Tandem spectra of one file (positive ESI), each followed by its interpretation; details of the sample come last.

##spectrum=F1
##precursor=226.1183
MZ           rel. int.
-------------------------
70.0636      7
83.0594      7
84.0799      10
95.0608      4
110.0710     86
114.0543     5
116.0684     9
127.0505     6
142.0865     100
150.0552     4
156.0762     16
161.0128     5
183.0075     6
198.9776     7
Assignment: Ion formula probably C10H16N3O3+. tR 0.7 min.
Peaks: 83.0594 = C4H7N2+ (C6H9NO3 lost); 84.0799 = C5H10N+ (C5H6N2O3 lost); 95.0608 = C5H7N2+ (C5H9NO3 lost); 110.0710 = C5H8N3+ (C5H8O3 lost); 114.0543 = C5H8NO2+ (C5H8N2O lost); 127.0505 = C5H7N2O2+ (C5H9NO lost); 142.0865 = C7H12NO2+ (C3H4N2O lost); 150.0552 = C8H8NO2+ (C2H8N2O lost); 156.0762 = C6H10N3O2+ (C4H6O lost)
Ranked candidates for C10H15N3O3 [M+H]+: His-C4:0, CCCC(=O)NC(Cc1ncc[nH]1)C(=O)O, p=46%; other, p=54%

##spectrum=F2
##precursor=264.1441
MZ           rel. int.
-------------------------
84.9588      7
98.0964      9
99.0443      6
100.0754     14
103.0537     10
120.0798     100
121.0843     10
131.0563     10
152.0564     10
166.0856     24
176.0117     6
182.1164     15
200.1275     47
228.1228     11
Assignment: C11H22NO6+; most likely C11H21NO6 as [M+H]+. No structure assigned. Likely class: Carboxylic acids and derivatives. A better scan would help confirm this. tR 1.1 min.
Peaks: 98.0964 = C6H12N+ (C5H10O6 lost); 99.0443 = C5H7O2+ (C6H15NO4 lost); 100.0754 = C5H10NO+ (C6H12O5 lost); 103.0537 = C8H7+ (C3H15NO6 lost); 120.0798 = C8H10N+ (C3H12O6 lost); 166.0856 = C9H12NO2+ (C2H10O4 lost); 182.1164 = C10H16NO2+ (CH6O4 lost); 200.1275 = C10H18NO3+ (CH2O2 + H2O lost); 228.1228 = C11H18NO4+ (2 H2O lost)
Ranked candidates for C11H21NO6 [M+H]+: CC(C)CC(NCC(=O)C(O)C(O)CO)C(=O)O, p=17%; CC(C)CC(NCC1(O)OCC(O)C1O)C(=O)O (in silico), p=15%; other, p=68%

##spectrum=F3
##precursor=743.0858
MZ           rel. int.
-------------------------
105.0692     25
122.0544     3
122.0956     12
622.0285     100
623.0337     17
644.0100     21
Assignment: Small ions: 122.0956 C8H12N+, 105.0692 C8H9+. No formula scored well. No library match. tR 1.5 min.

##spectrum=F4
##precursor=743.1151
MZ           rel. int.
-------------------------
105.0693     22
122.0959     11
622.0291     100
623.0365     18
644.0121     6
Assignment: Small ions: 122.0959 C8H12N+, 105.0693 C8H9+. No formula scored well. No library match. tR 1.6 min.

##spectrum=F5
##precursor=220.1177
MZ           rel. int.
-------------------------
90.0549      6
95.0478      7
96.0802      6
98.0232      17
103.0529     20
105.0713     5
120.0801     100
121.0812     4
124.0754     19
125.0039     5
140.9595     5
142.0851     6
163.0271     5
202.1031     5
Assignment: [M+H]+ of C9H17NO5; a weak lead is pantothenic acid, CC(C)(CO)C(O)C(=O)NCCC(=O)O or something close to it. A better scan would help confirm this. tR 2.7 min.
Peaks: 90.0549 = C3H8NO2+ (C6H10O3 lost); 96.0802 = C6H10N+ (C3H8O5 lost); 98.0232 = C4H4NO2+ (C5H14O3 lost); 120.0801 = C8H10N+ (CH8O5 lost); 124.0754 = C7H10NO+ (C2H8O4 lost); 142.0851 = C7H12NO2+ (C2H6O3 lost)
Ranked candidates for C9H17NO5 [M+H]+: pantothenic acid, CC(C)(CO)C(O)C(=O)NCCC(=O)O, p=35%; other, p=65%

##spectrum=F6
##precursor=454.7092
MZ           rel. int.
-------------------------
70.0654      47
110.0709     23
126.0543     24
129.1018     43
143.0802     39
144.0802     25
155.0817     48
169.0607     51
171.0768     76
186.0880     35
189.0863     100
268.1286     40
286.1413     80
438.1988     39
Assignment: Small ions: 144.0802 C10H10N+, 143.0802 C6H11N2O2+, 70.0654 C4H8N+. Possible markers: 70.0654 (proline immonium). No formula scored well. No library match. tR 3.0 min.

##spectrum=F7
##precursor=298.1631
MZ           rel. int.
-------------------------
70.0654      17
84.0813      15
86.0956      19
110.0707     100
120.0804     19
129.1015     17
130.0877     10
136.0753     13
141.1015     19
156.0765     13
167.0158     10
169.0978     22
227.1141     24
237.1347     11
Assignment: Ion formula probably C15H24NO5+. This ion alone may not settle the call. Much of the strong signal is not assigned to this ion. tR 3.0 min.

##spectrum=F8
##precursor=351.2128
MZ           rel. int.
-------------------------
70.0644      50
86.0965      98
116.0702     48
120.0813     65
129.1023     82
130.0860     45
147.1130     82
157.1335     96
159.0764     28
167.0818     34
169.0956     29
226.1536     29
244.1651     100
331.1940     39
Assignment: Small ions: 157.1335 C8H17N2O+, 130.0860 C6H12NO2+, 129.1023 C6H13N2O+, 120.0813 C8H10N+, 116.0702 C5H10NO2+, 86.0965 C5H12N+, 70.0644 C4H8N+. Possible markers: 120.0813 (phenylalanine immonium), 86.0965 (leucine or isoleucine immonium), 70.0644 (proline immonium). Tentative formulas, best first: C15H31N2O7+ (score 0.24, explains 69%). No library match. tR 3.2 min.

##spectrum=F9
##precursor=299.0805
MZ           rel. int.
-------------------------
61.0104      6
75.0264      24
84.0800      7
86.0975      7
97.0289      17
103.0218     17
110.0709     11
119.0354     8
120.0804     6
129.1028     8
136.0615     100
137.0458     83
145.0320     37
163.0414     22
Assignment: Ion formula C11H15N4O4S+; adduct and structure open. Likely class: 5'-deoxyribonucleosides. tR 3.2 min.
Peaks: 61.0104 = C2H5S+; 75.0264 = C3H7S+; 84.0800 = C5H10N+; 97.0289 = C5H5O2+; 103.0218 = C4H7OS+ (C7H8N4O3 lost); 110.0709 = C5H8N3+ (C6H7NO4S lost); 119.0354 = C5H3N4+ (C6H12O4S lost); 120.0804 = C8H10N+ (C3H5N3O4S lost); 137.0458 = C5H5N4O+ (C6H10O3S lost); 145.0320 = C6H9O2S+ (C5H6N4O2 lost); 163.0414 = C6H11O3S+ (C5H4N4O lost)

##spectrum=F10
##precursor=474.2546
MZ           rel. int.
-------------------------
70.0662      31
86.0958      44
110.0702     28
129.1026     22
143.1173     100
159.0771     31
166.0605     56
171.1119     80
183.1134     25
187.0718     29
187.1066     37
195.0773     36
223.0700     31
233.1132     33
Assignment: Ion formula probably C20H36N5O8+. A better scan would help confirm this. tR 3.2 min.
Peaks: 86.0958 = C5H12N+; 110.0702 = C5H8N3+; 129.1026 = C6H13N2O+; 143.1173 = C7H15N2O+; 166.0605 = C7H8N3O2+; 171.1119 = C8H15N2O2+; 183.1134 = C9H15N2O2+; 187.0718 = C7H11N2O4+; 187.1066 = C8H15N2O3+; 223.0700 = C10H11N2O4+; 233.1132 = C9H17N2O5+

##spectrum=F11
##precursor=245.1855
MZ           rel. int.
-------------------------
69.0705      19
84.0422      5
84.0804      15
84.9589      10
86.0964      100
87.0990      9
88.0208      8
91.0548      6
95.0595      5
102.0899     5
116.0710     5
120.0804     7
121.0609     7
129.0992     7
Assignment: C12H25N2O3+; most likely C12H24N2O3 as [M+H]+. No structure assigned. Likely class: Carboxylic acids and derivatives. tR 3.3 min.
Peaks: 69.0705 = C5H9+ (C7H16N2O3 lost); 84.0804 = C5H10N+ (C7H15NO3 lost); 86.0964 = C5H12N+ (C7H13NO3 lost); 91.0548 = C7H7+ (C5H18N2O3 lost); 95.0595 = C5H7N2+ (C7H18O3 lost); 116.0710 = C5H10NO2+ (C7H15NO lost); 120.0804 = C8H10N+ (C4H15NO3 lost); 121.0609 = C3H9N2O3+ (C9H16 lost)
Ranked candidates for C12H24N2O3 [M+H]+: Leucylleucine, CC(C)CC(N)C(=O)NC(CC(C)C)C(=O)O, p=9%; H-Leu-Ile-OH, CCC(C)C(NC(=O)C(N)CC(C)C)C(=O)O, p=8%; other, p=83%

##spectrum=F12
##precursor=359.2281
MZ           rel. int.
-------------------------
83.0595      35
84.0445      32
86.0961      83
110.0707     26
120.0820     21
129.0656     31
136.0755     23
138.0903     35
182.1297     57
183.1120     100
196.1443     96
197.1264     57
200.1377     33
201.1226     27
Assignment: [M+H]+ of C16H30N4O5; a weak lead is Gln-Val-Leu, CC(C)CC(NC(=O)C(NC(=O)C(N)CCC(N)=O)C(C)C)C(=O)O or something close to it. tR 3.3 min.
Peaks: 83.0595 = C4H7N2+; 84.0445 = C4H6NO+; 86.0961 = C5H12N+; 110.0707 = C5H8N3+; 129.0656 = C5H9N2O2+; 136.0755 = C8H10NO+; 138.0903 = C8H12NO+; 183.1120 = C9H15N2O2+ (C7H16N2O3 lost); 196.1443 = C10H18N3O+ (C6H13NO4 lost); 200.1377 = C9H18N3O2+ (C7H13NO3 lost); 201.1226 = C9H17N2O3+ (C7H14N2O2 lost)
Ranked candidates for C16H30N4O5 [M+H]+: Gln-Val-Leu, CC(C)CC(NC(=O)C(NC(=O)C(N)CCC(N)=O)C(C)C)C(=O)O, p=33%; Gln-Val-Ile, CCC(C)C(NC(=O)C(NC(=O)C(N)CCC(N)=O)C(C)C)C(=O)O, p=12%; other, p=55%

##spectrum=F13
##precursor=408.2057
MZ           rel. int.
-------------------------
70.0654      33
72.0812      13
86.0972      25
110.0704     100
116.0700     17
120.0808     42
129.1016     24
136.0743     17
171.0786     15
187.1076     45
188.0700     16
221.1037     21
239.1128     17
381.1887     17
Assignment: Small ions: 120.0808 C8H10N+, 116.0700 C5H10NO2+, 110.0704 C5H8N3+, 86.0972 C5H12N+, 72.0812 C4H10N+, 70.0654 C4H8N+. Possible markers: 120.0808 (phenylalanine immonium), 110.0704 (histidine immonium), 86.0972 (leucine or isoleucine immonium). No formula scored well. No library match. tR 3.4 min.

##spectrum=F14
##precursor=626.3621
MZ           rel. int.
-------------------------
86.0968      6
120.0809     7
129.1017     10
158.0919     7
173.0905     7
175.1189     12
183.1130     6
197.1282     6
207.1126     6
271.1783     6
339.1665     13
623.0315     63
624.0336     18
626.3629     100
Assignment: Small ions: 120.0809 C8H10N+, 86.0968 C5H12N+. No formula scored well. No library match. tR 3.5 min.

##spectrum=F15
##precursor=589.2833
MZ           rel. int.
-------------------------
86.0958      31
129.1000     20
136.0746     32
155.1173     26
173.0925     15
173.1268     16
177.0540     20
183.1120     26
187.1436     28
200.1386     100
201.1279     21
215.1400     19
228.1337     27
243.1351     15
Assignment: C24H41N6O11+; most likely C24H40N6O11 as [M+H]+. No structure assigned. Likely class: Carboxylic acids and derivatives. A better scan would help confirm this. tR 3.6 min.
Peaks: 86.0958 = C5H12N+; 136.0746 = C8H10NO+; 155.1173 = C8H15N2O+; 173.0925 = C7H13N2O3+; 177.0540 = C10H9O3+; 183.1120 = C9H15N2O2+; 187.1436 = C9H19N2O2+; 200.1386 = C9H18N3O2+; 201.1279 = C14H17O+; 215.1400 = C13H17N3+•; 228.1337 = C10H18N3O3+; 243.1351 = C12H15N6+
Ranked candidates for C24H40N6O11 [M+H]+: CCC(C)C(NC(=O)C(N)CC(N)=O)C(=O)NC(CC(=O)O)C(=O)NC(CC(=O)O)C(=O)NC(CC(C)C)C(=O)O (in silico), p=6%; CC(C)CC(NC(=O)C(CC(=O)O)NC(=O)C(CC(=O)O)NC(=O)C(CC(C)C)NC(=O)C(N)CC(N)=O)C(=O)O (in silico), p=4%; other, p=90%

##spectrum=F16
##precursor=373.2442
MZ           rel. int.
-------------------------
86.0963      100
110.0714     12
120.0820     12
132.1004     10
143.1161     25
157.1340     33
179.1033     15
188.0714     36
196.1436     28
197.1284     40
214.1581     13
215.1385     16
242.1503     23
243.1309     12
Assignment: [M+H]+ of C17H32N4O5; a weak lead is Gln-Leu-Ile, CCC(C)C(NC(=O)C(CC(C)C)NC(=O)C(N)CCC(N)=O)C(=O)O or something close to it. tR 3.6 min.
Peaks: 86.0963 = C5H12N+; 110.0714 = C5H8N3+; 157.1340 = C8H17N2O+; 196.1436 = C10H18N3O+ (C7H15NO4 lost); 197.1284 = C10H17N2O2+ (C7H16N2O3 lost); 214.1581 = C15H20N+ (C2H13N3O5 lost); 215.1385 = C10H19N2O3+ (C7H14N2O2 lost); 242.1503 = C11H20N3O3+ (C6H13NO2 lost)

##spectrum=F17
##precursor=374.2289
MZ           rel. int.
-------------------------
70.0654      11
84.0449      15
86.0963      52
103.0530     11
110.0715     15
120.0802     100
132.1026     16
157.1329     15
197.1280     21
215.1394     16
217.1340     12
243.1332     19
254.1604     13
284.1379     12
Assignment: Ion formula probably C17H32N3O6+. A better scan would help confirm this. tR 3.7 min.
Peaks: 70.0654 = C4H8N+; 84.0449 = C4H6NO+; 86.0963 = C5H12N+; 110.0715 = C5H8N3+; 120.0802 = C8H10N+; 157.1329 = C8H17N2O+; 197.1280 = C10H17N2O2+ (C7H15NO4 lost); 215.1394 = C10H19N2O3+ (C7H13NO3 lost); 243.1332 = C11H19N2O4+ (C6H13NO2 lost); 254.1604 = C10H24NO6+ (C7H8N2 lost)
Ranked candidates for C17H31N3O6 [M+H]+: Ile-Glu-Ile, CCC(C)C(N)C(=O)NC(CCC(=O)O)C(=O)NC(C(=O)O)C(C)CC, p=6%; Leu-Glu-Ile, CCC(C)C(NC(=O)C(CCC(=O)O)NC(=O)C(N)CC(C)C)C(=O)O, p=6%; Leu-Glu-Leu, CC(C)CC(N)C(=O)NC(CCC(=O)O)C(=O)NC(CC(C)C)C(=O)O, p=5%; Ile-Glu-Leu, CCC(C)C(N)C(=O)NC(CCC(=O)O)C(=O)NC(CC(C)C)C(=O)O, p=4%; other, p=79%

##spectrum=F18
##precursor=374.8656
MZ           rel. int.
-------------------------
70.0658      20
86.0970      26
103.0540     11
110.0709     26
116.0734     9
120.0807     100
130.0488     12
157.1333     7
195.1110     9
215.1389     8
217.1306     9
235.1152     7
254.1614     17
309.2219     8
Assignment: Small ions: 157.1333 C8H17N2O+, 130.0488 C5H8NO3+, 120.0807 C8H10N+, 110.0709 C5H8N3+, 103.0540 C8H7+, 86.0970 C5H12N+, 70.0658 C4H8N+. Possible markers: 120.0807 (phenylalanine immonium), 110.0709 (histidine immonium), 86.0970 (leucine or isoleucine immonium). No formula scored well. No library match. tR 3.7 min.

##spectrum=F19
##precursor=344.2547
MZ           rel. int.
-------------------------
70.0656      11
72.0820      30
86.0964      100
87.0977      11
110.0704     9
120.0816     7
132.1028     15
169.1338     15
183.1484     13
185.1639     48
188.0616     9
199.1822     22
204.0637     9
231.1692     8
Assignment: [M+H]+ of C17H33N3O4; a weak lead is Leu-Ile-Val, CCC(C)C(NC(=O)C(N)CC(C)C)C(=O)NC(C(=O)O)C(C)C or something close to it. tR 3.8 min.
Peaks: 70.0656 = C4H8N+; 86.0964 = C5H12N+; 110.0704 = C5H8N3+; 169.1338 = C9H17N2O+ (C8H17NO3 lost); 183.1484 = C10H19N2O+ (C7H15NO3 lost); 185.1639 = C10H21N2O+ (C7H13NO3 lost); 231.1692 = C11H23N2O3+ (C6H11NO lost)

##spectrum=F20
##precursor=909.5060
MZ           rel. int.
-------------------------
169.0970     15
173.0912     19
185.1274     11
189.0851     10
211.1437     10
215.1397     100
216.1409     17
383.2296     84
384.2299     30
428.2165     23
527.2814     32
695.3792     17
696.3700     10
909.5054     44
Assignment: Small ions: 173.0912 C7H13N2O3+. No formula scored well. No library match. tR 3.8 min.

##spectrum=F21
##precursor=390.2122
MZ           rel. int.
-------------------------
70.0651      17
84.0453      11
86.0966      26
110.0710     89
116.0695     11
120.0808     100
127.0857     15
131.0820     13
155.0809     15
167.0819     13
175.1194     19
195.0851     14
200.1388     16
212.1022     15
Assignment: Small ions: 120.0808 C8H10N+, 116.0695 C5H10NO2+, 86.0966 C5H12N+, 70.0651 C4H8N+. Possible markers: 120.0808 (phenylalanine immonium), 86.0966 (leucine or isoleucine immonium), 70.0651 (proline immonium). No formula scored well. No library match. tR 3.8 min.

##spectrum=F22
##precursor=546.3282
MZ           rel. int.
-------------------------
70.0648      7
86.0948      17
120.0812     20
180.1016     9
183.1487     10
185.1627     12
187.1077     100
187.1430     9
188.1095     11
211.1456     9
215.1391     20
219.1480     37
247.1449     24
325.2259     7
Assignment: Ion formula probably C28H44N5O6+. tR 4.0 min.
Peaks: 70.0648 = C4H8N+; 120.0812 = C8H10N+; 180.1016 = C10H14NO2+; 183.1487 = C10H19N2O+; 187.1077 = C8H15N2O3+; 187.1430 = C9H19N2O2+; 215.1391 = C10H19N2O3+; 219.1480 = C13H19N2O+; 247.1449 = C14H19N2O2+; 325.2259 = C21H29N2O+

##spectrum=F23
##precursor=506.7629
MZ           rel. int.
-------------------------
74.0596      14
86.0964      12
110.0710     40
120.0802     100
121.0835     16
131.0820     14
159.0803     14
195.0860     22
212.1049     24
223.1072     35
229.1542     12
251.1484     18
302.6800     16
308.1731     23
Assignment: Small ions: 120.0802 C8H10N+, 86.0964 C5H12N+, 74.0596 C3H8NO+. Possible markers: 120.0802 (phenylalanine immonium). No formula scored well. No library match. tR 4.0 min.

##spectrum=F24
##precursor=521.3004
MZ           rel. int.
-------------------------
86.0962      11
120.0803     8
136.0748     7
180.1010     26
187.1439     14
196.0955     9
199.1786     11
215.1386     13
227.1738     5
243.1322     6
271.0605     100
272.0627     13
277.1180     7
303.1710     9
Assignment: Small ions: 120.0803 C8H10N+, 86.0962 C5H12N+. Tentative formulas, best first: C31H41N2O5+ (score 0.31, explains 88%). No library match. tR 4.2 min.

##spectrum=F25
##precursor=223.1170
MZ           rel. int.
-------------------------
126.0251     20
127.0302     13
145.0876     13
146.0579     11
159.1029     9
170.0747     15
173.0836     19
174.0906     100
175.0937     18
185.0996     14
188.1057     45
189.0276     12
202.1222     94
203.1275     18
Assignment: No formula scored well. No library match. tR 4.5 min.

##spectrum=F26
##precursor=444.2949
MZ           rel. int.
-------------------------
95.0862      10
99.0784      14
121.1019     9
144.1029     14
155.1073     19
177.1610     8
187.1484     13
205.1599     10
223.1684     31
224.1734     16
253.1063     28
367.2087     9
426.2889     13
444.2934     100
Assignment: Small ions: 95.0862 C7H11+. No formula scored well. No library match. tR 4.6 min.

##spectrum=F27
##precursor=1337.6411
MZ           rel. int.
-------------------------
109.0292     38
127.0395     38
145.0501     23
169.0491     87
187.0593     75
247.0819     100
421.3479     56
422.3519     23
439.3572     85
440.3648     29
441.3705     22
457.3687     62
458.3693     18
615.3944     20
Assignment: C63H101O30+; most likely C63H100O30 as [M+H]+. No structure assigned. tR 4.8 min.
Peaks: 127.0395 = C6H7O3+; 145.0501 = C6H9O4+; 169.0491 = C8H9O4+; 187.0593 = C8H11O5+; 247.0819 = C10H15O7+; 421.3479 = C30H45O+; 439.3572 = C30H47O2+; 440.3648 = C30H48O2+•; 441.3705 = C30H49O2+; 457.3687 = C30H49O3+

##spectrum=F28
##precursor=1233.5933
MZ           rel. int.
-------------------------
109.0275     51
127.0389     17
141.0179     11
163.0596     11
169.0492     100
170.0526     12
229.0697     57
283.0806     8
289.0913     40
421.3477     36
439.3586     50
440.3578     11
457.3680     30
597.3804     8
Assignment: C59H93O27+; most likely C59H92O27 as [M+H]+. No structure assigned. Likely class: Organooxygen compounds. tR 5.2 min.
Peaks: 109.0275 = C6H5O2+; 127.0389 = C6H7O3+; 141.0179 = C6H5O4+; 163.0596 = C6H11O5+; 169.0492 = C8H9O4+; 229.0697 = C10H13O6+; 283.0806 = C13H15O7+; 289.0913 = C12H17O8+; 421.3477 = C30H45O+; 439.3586 = C30H47O2+; 457.3680 = C30H49O3+
Ranked candidates for C59H92O27 [M+H]+: CC(=O)OCC1OC(OC2C(O)COC(OC3C(O)C(C)(C)CC4C5=CCC6C7(C)CCC(OC8OC(C(=O)O)C(O)C(O)C8OC8OC(CO)C(O)C(O)C8O)C(C)(CO)C7CCC6(C)C5(C)CCC43C)C2O)C(O)C(OC(C)=O)C1OC(C)=O (in silico), p=12%; CC(=O)OCC1OC(OC2C(O)COC(OC3C(O)C(C)(C)CC4C5=CCC6C7(C)CCC(OC8OC(C(=O)O)C(O)C(O)C8OC8OC(CO)C(O)C(O)C8O)C(C)(CO)C7CCC6(C)C5(C)CCC43C)C2O)C(OC(C)=O)C(OC(C)=O)C1O (in silico), p=5%; other, p=83%

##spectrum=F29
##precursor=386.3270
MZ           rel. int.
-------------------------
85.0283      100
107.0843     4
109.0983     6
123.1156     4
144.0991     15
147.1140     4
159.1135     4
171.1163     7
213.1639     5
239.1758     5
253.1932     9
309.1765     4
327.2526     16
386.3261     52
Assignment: Ion formula probably C22H44NO4+. A better scan would help confirm this. tR 6.5 min.
Peaks: 85.0283 = C4H5O2+; 171.1163 = C13H15+; 327.2526 = C19H35O4+ (C3H9N lost); 386.3261 = C22H44NO4+ precursor

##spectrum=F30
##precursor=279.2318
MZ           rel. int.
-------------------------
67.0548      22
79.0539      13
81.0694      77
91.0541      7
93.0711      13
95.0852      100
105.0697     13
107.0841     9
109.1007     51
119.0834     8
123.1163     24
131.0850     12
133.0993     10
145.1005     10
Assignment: Likely the lipid FA 18:3 (C18H30O2, [M+H]+). tR 6.8 min.
Peaks: 67.0548 = C5H7+; 79.0539 = C6H7+; 81.0694 = C6H9+ (C12H22O2 lost); 91.0541 = C7H7+ (C11H24O2 lost); 95.0852 = C7H11+ (C11H20O2 lost); 105.0697 = C8H9+ (C10H22O2 lost); 109.1007 = C8H13+ (C10H18O2 lost); 123.1163 = C9H15+ (C9H16O2 lost); 131.0850 = C10H11+ (C8H20O2 lost); 145.1005 = C11H13+ (C7H18O2 lost)

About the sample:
Organism or sample type: Acinonyx jubatus
Mass spectrometer: maXis
Preparation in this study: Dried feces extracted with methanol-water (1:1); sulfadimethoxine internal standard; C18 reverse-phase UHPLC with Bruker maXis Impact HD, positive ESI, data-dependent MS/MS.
Health: unhealthy
Treatment: diet change to new meat diet
Method: C18 positive ESI maXis
Time: Pre-transition
Material: feces
Project: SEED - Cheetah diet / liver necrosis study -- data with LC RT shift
